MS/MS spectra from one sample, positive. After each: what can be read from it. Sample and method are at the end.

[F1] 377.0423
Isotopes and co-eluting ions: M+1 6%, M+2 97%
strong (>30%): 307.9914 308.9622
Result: Reads as inorganic or metal-containing ion. This scan alone may not settle the call. Estimated probability 0.78. RT = 3223 s Collision energy 35.

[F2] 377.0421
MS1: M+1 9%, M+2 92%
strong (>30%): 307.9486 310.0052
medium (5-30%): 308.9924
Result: Reads as inorganic or metal-containing ion. This scan alone may not settle the call. Estimated probability 0.78. RT = 3229 s Collision energy 35.

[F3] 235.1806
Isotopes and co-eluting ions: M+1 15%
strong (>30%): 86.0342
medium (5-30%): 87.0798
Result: Ion formula probably C14H23N2O+. Much of the strong signal is not assigned to this ion. RT = 3244 s Collision energy 35.

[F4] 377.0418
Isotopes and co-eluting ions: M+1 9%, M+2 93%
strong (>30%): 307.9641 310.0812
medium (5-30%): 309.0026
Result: Reads as inorganic or metal-containing ion. This scan alone may not settle the call. Estimated probability 0.78. RT = 3232 s Collision energy 35.

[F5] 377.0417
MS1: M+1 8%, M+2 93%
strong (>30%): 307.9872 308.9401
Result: Reads as inorganic or metal-containing ion. This scan alone may not settle the call. Estimated probability 0.78. RT = 3236 s Collision energy 35.

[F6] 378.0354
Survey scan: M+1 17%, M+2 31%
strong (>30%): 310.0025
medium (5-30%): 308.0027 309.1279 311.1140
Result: Reads as inorganic or metal-containing ion. This scan alone may not settle the call. Estimated probability 0.78. RT = 3226 s Collision energy 35.

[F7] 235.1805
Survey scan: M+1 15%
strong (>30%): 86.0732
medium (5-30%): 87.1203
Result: Ion formula probably C14H23N2O+. Estimated probability 0.61. RT = 3235 s Collision energy 35.

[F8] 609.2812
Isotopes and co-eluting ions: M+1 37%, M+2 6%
strong (>30%): 397.2440 398.2923 448.2391 449.2557
medium (5-30%): 195.0719 196.1162 [C7H18NO5+] 236.1885 365.2377 366.2572 368.2938 369.2322 [C26H29N2+] 436.2410 437.2009 577.4228 578.2927 592.3195
weak (<5%): 174.1206 192.2487 224.1744 336.2960 337.2228 349.3394 404.3818 413.2195 414.2697 434.2520 591.4272 593.2538
Result: [M+H]+ of C33H40N2O9; best candidate, uncertain: Reserpine, COC(=O)C1C2CC3c4[nH]c5cc(OC)ccc5c4CCN3CC2CC(OC(=O)c2cc(OC)c(OC)c(OC)c2)C1OC. This scan alone may not settle the call. Estimated probability 0.52. RT = 3240 s Collision energy 35.
Candidates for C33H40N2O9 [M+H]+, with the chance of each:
  Reserpine, COC(=O)C1C2CC3c4[nH]c5cc(OC)ccc5c4CCN3CC2CC(OC(=O)c2cc(OC)c(OC)c(OC)c2)C1OC 0.52
  Methoserpidine, COC(=O)C1C2CC3c4[nH]c5ccc(OC)cc5c4CCN3CC2CC(OC(=O)c2cc(OC)c(OC)c(OC)c2)C1OC 0.11
  not listed 0.37

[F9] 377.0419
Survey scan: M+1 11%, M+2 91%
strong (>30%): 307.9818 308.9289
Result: Reads as inorganic or metal-containing ion. This scan alone may not settle the call. Estimated probability 0.78. RT = 3242 s Collision energy 35.

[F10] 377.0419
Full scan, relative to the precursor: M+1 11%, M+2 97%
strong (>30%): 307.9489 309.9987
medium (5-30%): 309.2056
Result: Reads as inorganic or metal-containing ion. This scan alone may not settle the call. Estimated probability 0.78. RT = 3238 s Collision energy 35.

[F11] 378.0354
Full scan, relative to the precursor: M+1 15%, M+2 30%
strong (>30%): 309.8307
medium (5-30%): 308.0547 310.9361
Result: Reads as inorganic or metal-containing ion. This scan alone may not settle the call. Estimated probability 0.78. RT = 3241 s Collision energy 35.

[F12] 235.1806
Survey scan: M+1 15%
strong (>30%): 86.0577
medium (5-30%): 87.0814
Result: Ion formula probably C14H23N2O+. Much of the strong signal is not assigned to this ion. RT = 3234 s Collision energy 35.

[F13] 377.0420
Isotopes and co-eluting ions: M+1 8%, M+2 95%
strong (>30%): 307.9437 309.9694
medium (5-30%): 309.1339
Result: Reads as inorganic or metal-containing ion. This scan alone may not settle the call. Estimated probability 0.78. RT = 3243 s Collision energy 35.

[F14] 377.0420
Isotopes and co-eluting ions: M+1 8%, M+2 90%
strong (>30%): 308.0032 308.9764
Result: Reads as inorganic or metal-containing ion. This scan alone may not settle the call. Estimated probability 0.78. RT = 3231 s Collision energy 35.

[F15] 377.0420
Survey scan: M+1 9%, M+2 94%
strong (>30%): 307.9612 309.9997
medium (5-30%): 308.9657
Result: Reads as inorganic or metal-containing ion. This scan alone may not settle the call. Estimated probability 0.78. RT = 3234 s Collision energy 35.

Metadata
Listed for the study as a whole: Jatropha curcas, blank sample
MS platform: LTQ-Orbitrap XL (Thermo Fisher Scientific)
Run details: dev stage: stage 2; tissue: fruit; organism: Jatropha curcas
Project: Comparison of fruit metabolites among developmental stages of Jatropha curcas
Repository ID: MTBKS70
